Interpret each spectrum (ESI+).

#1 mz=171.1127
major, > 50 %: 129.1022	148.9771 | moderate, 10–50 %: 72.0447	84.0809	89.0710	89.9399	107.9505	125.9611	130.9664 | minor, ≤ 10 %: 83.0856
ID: Ion C8H15N2O2+, likely [M+H]+ of C8H14N2O2; structure open. Retention time: 0.6 min.

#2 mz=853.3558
major, > 50 %: 211.1076 [C10H15N2O3+] | moderate, 10–50 %: 110.0600 [C6H8NO+]	126.0553 [C6H8NO2+]	151.0867 [C8H11N2O+]	152.0707 [C8H10NO2+]	167.0815 [C8H11N2O2+]	169.0973 [C8H13N2O2+]	170.0808 [C8H12NO3+]	229.1186 [C10H17N2O4+]	276.1076 [C11H18NO7+]
ID: Best ion formula, uncertain: C35H57N4O20+. (p = 0.57). Retention time: 2.8 min.

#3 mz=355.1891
major, > 50 %: 145.1012 [C11H13+]	147.1168 [C11H15+]	159.1169 [C12H15+]	161.1325 [C12H17+]	337.2522 | moderate, 10–50 %: 81.0700 [C6H9+]	95.0855 [C7H11+]	133.1011 [C10H13+]	173.1325 [C13H17+]	213.1637 [C16H21+]
ID: Ion C20H28NaO4+, likely [M+Na]+ of C20H28O4; structure open. (p = 0.78). Retention time: 4.6 min.

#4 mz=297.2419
major, > 50 %: 71.0858 [C5H11+]	99.0806 [C6H11O+]	147.1170 [C11H15+]	278.2481	279.2290 | moderate, 10–50 %: 67.0546 [C5H7+]	81.0702 [C6H9+]	93.0700 [C7H9+]	95.0854 [C7H11+]	261.2216 [C18H29O+ (2 H2O lost)]
ID: Tentatively the lipid FA 18:2;O (C18H32O3, [M+H]+). (p = 0.67). Retention time: 6.7 min.

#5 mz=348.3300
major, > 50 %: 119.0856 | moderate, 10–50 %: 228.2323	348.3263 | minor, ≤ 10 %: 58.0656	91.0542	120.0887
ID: Low-mass fragments fit 119.0856 C9H11+, 58.0656 C3H8N+. Retention time: 5.0 min.

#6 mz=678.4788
major, > 50 %: 89.0598 [C4H9O2+]	133.0862 [C6H13O3+] | moderate, 10–50 %: 71.0860 [C5H11+]	147.0801 [C10H11O+]	291.2318 [C19H31O2+]	479.1192 | minor, ≤ 10 %: 87.0443 [C4H7O2+]	93.9946	121.1117	455.8102
ID: [M+NH4]+ of C35H64O11; a weak lead is CC(C)CCCCCCc1ccc(OCCOCCOCCOCCOCCOCCOCCOCCOCCOCCO)cc1 or something close to it. Likely class: Phenol ethers. (p = 0.52). Retention time: 6.8 min.
Ranked candidates for C35H64O11 [M+NH4]+: CCCCCCCCCc1ccc(OCCOCCOCCOCCOCCOCCOCCOCCOCCOCCO)cc1: 0.29 | CCCCCCC(C)(C)c1ccc(OCCOCCOCCOCCOCCOCCOCCOCCOCCOCCO)cc1: 0.14 | CC(C)C(C)CC(C)(C)c1ccc(OCCOCCOCCOCCOCCOCCOCCOCCOCCOCCO)cc1: 0.06 | CC(C)CCCCCCc1ccc(OCCOCCOCCOCCOCCOCCOCCOCCOCCOCCO)cc1: 0.03 | none of these: 0.48

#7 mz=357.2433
major, > 50 %: 81.0699 [C6H9+]	93.0701 [C7H9+]	95.0857 [C7H11+]	105.0701 [C8H9+]	107.0857 [C8H11+]	109.1015 [C8H13+]	145.1012 [C11H13+]	146.1050	159.1170 [C12H15+]	339.2324 [C23H31O2+ (H2O lost)]
ID: The ion is C23H33O3+. A better scan would help confirm this. (p = 0.95). Retention time: 4.3 min.
Ranked candidates: Digitoxigenin, CC12CCC(O)CC1CCC1C2CCC2(C)C(C3=CC(=O)OC3)CCC12O as [M+H-H2O]+: 0.07 | CC12CCC(O)CC1=CCC1C2CCC2(C)C1C1CC1C21CCC(=O)O1 as [M+H]+: 0.06 | 20,22-dihydrodigoxigenin, CC12CCC(O)CC1CCC1C2CC(O)C2(C)C(C3COC(=O)C3)CCC12O as [M+H-2H2O]+: 0.04 | none of these: 0.83

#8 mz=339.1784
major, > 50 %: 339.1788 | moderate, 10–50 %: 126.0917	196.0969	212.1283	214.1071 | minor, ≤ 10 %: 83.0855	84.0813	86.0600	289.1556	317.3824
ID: Low-mass fragments fit 126.0917 C7H12NO+, 86.0600 C4H8NO+, 84.0813 C5H10N+, 83.0855 C6H11+. Commonly read as 84.0813 (lysine or pipecolate immonium), though other structures fit. Retention time: 3.0 min.

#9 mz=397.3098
major, > 50 %: 81.0700 [C6H9+]	269.1895 [C19H25O+]	315.1951	397.3107 [precursor] | moderate, 10–50 %: 95.0859 [C7H11+]	99.0804 [C6H11O+]	109.1012 [C8H13+]	121.1014 [C9H13+]	272.1287	379.2978
ID: Best ion formula, uncertain: C27H41O2+. (p = 0.76). Retention time: 3.6 min.

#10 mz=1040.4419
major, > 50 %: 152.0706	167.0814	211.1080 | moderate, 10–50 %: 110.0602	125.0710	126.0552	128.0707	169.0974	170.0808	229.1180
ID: Low-mass fragments fit 169.0974 C8H13N2O2+, 167.0814 C8H11N2O2+, 152.0706 C8H10NO2+, 128.0707 C6H10NO2+, 126.0552 C6H8NO2+, 125.0710 C6H9N2O+, 110.0602 C6H8NO+. Retention time: 2.9 min.

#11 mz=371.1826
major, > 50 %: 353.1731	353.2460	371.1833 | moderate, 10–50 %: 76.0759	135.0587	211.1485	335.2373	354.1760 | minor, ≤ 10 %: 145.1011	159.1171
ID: Ion C20H28NaO5+, likely [M+Na]+ of C20H28O5; structure open. Retention time: 4.0 min.

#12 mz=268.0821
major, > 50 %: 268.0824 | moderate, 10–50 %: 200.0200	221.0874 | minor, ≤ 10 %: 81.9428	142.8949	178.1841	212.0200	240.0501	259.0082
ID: Precursor loses C2H4 to 240.0501, C4H8 to 212.0200, C5H8 to 200.0200. Tentative formulas, best first: C13H18NOS2+ (score 0.53, explains 54%). Top candidate: [M+H]+ of C13H17NOS2. Assuming C13H18NOS2+: peaks explained: 212.0200 C9H10NOS2+, 200.0200 C8H10NOS2+. Retention time: 5.9 min.

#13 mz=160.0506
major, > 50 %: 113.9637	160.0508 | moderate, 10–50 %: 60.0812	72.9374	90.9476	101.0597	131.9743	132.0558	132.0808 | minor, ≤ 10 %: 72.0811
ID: Precursor loses CO to 132.0558. Low-mass fragments fit 132.0558 C7H6N3+, 72.0811 C4H10N+. Retention time: 0.5 min.

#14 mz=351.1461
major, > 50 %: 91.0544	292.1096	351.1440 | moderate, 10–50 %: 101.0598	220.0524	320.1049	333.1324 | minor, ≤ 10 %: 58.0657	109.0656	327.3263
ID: Precursor loses CH5N to 320.1049. Tentative formulas, best first: C17H24N2O4P+ (score 0.87, explains 64%). Top candidate: [M+H]+ of C17H23N2O4P. Assuming C17H24N2O4P+: main product ions: 320.1049 C16H19NO4P+, 292.1096 C15H19NO3P+, 109.0656 C7H9O+, 91.0544 C7H7+, 58.0657 C3H8N+. Retention time: 2.7 min.

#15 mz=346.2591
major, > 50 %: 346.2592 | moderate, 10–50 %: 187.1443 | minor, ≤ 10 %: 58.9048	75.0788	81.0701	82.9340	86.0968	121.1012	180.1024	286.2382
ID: Precursor loses C2H4O2 to 286.2382. Low-mass fragments fit 121.1012 C9H13+, 86.0968 C5H12N+, 81.0701 C6H9+. Retention time: 2.6 min.

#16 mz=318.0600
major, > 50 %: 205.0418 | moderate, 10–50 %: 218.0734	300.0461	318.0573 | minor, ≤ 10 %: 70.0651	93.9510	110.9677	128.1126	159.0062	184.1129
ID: Low-mass fragments fit 70.0651 C4H8N+. Retention time: 0.9 min.

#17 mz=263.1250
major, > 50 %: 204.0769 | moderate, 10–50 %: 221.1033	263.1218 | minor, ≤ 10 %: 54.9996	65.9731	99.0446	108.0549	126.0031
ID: No confident match or formula. Retention time: 0.6 min.

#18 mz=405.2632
major, > 50 %: 351.2329 [C24H31O2+ (3 H2O lost)]	369.2425 [C24H33O3+ (2 H2O lost)]	387.2527 [C24H35O4+ (H2O lost)]	405.2654 [precursor] | moderate, 10–50 %: 91.0544 [C7H7+]	157.1016 [C12H13+]	159.1170 [C12H15+]	323.2377 [C23H31O+ (CH6O4 lost)]	327.2319 [C22H31O2+ (C2H6O3 lost)]	341.2479 [C23H33O2+ (CH2O2 + H2O lost)]
ID: Ion C24H37O5+, likely [M+H]+ of C24H36O5; structure open. Likely class: Steroids and steroid derivatives. A better scan would help confirm this. (p = 0.87). Retention time: 4.5 min.
Ranked candidates for C24H36O5 [M+H]+: 2beta,3beta-Dihydroxy-6-oxo-5alpha-chol-7-en-24-oic acid, CC(CCC(=O)O)C1CCC2C3=CC(=O)C4CC(O)C(O)CC4(C)C3CCC21C: 0.09 | 3alpha,12alpha-Dihydroxy-6-oxo-5beta-chol-7-en-24-oic Acid, CC(CCC(=O)O)C1CCC2C3=CC(=O)C4CC(O)CCC4(C)C3CC(O)C21C: 0.04 | none of these: 0.87

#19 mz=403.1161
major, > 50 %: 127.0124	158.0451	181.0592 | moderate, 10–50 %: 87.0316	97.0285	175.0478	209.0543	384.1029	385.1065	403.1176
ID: Precursor loses H2O to 385.1065. Low-mass fragments fit 158.0451 C6H8NO4+, 97.0285 C5H5O2+. Retention time: 2.6 min.

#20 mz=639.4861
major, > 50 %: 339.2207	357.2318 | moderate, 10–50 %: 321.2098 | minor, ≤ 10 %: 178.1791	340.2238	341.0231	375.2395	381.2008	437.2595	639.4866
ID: Tentative formulas, best first: C36H68N2O5P+ (score 0.09, explains 74%). Retention time: 7.0 min.

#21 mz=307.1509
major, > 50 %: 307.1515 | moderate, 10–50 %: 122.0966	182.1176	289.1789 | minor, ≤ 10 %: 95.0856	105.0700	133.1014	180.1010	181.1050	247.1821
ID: Low-mass fragments fit 133.1014 C10H13+, 105.0700 C8H9+, 95.0856 C7H11+. Retention time: 4.3 min.

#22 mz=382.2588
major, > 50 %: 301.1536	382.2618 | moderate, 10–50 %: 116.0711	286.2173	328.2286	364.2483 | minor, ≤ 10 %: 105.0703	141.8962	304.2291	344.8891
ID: Precursor loses H2O to 364.2483, 3 H2O to 328.2286. Low-mass fragments fit 116.0711 C5H10NO2+, 105.0703 C8H9+. Retention time: 3.0 min.

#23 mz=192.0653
major, > 50 %: 146.0602 [C9H8NO+ (CH2O2 lost)] | moderate, 10–50 %: 192.0659 [precursor] | minor, ≤ 10 %: 105.0702	124.1357	133.0646 [C9H9O+ (CHNO2 lost)]
ID: Ion C10H10NO3+, likely [M+H]+ of C10H9NO3; structure open. (p = 0.89). Retention time: 1.5 min.
Ranked candidates for C10H9NO3 [M+H]+: 5-hydroxyindole-3-acetic acid, O=C(O)Cc1c[nH]c2ccc(O)cc12: 0.27 | none of these: 0.73

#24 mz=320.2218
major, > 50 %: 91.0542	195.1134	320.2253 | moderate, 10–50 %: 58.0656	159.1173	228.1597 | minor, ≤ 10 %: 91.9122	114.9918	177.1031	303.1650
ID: Low-mass fragments fit 159.1173 C12H15+, 91.0542 C7H7+, 58.0656 C3H8N+. Commonly read as 91.0542 (benzyl or tropylium), though other structures fit. Retention time: 3.0 min.

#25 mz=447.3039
major, > 50 %: 120.0808 [C8H10N+] | moderate, 10–50 %: 101.0418 [C5H9S+]	118.0684 [C5H12NS+]	429.3362	447.3032 [precursor] | minor, ≤ 10 %: 70.0656 [C4H8N+]	83.0856	146.0636 [C6H12NOS+]	265.1377 [C14H21N2OS+]	411.3264
ID: Best ion formula, uncertain: C26H43N2O2S+. This ion alone may not settle the call. (p = 0.69). Retention time: 6.9 min.

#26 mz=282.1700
major, > 50 %: 143.0858 [C11H11+]	189.0913 [C12H13O2+ (C3H11NO2 lost)]	237.1642 | moderate, 10–50 %: 95.0855 [C7H11+]	131.0856 [C10H11+]	181.1013 [C14H13+]	195.1173	203.1065 [C13H15O2+ (C2H9NO2 lost)]	227.1071	247.1328 [C15H19O3+ (H2O + NH3 lost)]
ID: Ion C15H24NO4+, likely [M+NH4]+ of C15H20O4; structure open. (p = 0.97). Retention time: 4.0 min.

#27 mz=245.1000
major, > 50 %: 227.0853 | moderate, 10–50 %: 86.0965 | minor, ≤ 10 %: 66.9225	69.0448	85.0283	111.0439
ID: Best ion formula, uncertain: C14H14NO3+. The selected precursor is its M+1 isotope peak. Retention time: 2.4 min.

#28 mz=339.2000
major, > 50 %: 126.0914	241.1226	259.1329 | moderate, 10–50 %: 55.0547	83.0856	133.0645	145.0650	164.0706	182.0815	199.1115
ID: Low-mass fragments fit 126.0914 C7H12NO+, 83.0856 C6H11+, 55.0547 C4H7+. Retention time: 3.5 min.

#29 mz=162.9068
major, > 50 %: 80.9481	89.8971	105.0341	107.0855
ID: Likely inorganic or metal-containing ion. A better scan would help confirm this. (p = 0.74). Retention time: 9.1 min.

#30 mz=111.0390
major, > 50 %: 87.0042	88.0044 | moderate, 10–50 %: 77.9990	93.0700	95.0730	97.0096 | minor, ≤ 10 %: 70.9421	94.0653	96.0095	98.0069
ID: Not annotated. Retention time: 5.2 min.

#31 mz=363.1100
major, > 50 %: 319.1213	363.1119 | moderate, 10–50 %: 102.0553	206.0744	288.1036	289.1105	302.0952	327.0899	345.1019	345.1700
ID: Precursor loses 2 H2O to 327.0899, CO2 to 319.1213, C2H2O3 to 289.1105. Low-mass fragments fit 102.0553 C4H8NO2+. Tentative formulas, best first: C18H20ClN2O4+ (score 0.19, explains 64%). Retention time: 3.1 min.

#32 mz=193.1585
major, > 50 %: 175.1482 [C13H19+ (H2O lost)]	193.1587 [precursor] | moderate, 10–50 %: 81.0700 [C6H9+]	93.0700 [C7H9+]	95.0855 [C7H11+ (C6H10O lost)]	109.1012 [C8H13+ (C5H8O lost)]	119.0857 [C9H11+ (C4H10O lost)]	133.1012 [C10H13+ (C3H8O lost)]	135.0441	147.1168 [C11H15+ (C2H6O lost)]
ID: Ion C13H21O+, likely [M+H]+ of C13H20O; structure open. (p = 0.81). Retention time: 6.5 min.

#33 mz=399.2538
major, > 50 %: 399.2525 [precursor] | moderate, 10–50 %: 81.0702 [C6H9+]	95.0856 [C7H11+]	107.0856 [C8H11+]	273.1492 [C17H21O3+]	302.2835	353.2481 [C24H33O2+ (CH2O2 lost)]	363.2312 [C25H31O2+ (2 H2O lost)]	381.2411 | minor, ≤ 10 %: 145.1016 [C11H13+]
ID: The ion is C25H35O4+. (p = 1.00). Retention time: 4.2 min.

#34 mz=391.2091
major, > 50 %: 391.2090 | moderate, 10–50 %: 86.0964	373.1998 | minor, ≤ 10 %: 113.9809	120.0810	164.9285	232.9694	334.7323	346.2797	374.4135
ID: Precursor loses H2O to 373.1998. Low-mass fragments fit 120.0810 C8H10N+, 86.0964 C5H12N+. Commonly read as 120.0810 (phenylalanine immonium), 86.0964 (leucine or isoleucine immonium), though other structures fit. Retention time: 3.5 min.

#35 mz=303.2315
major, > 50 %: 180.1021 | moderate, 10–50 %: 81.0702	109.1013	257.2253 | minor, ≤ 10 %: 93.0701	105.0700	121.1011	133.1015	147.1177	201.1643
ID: The ion is C20H31O2+. A better scan would help confirm this. Retention time: 4.9 min.

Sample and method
Sample origin: Rattus norvegicus
Acquired on: Q Exactive
Preparation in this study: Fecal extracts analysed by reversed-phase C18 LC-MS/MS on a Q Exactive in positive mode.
Setting: chronic disruption of rhythms
Treatment: prebiotic diet
Material: feces
Project: ONR Primary - Rat - fecal
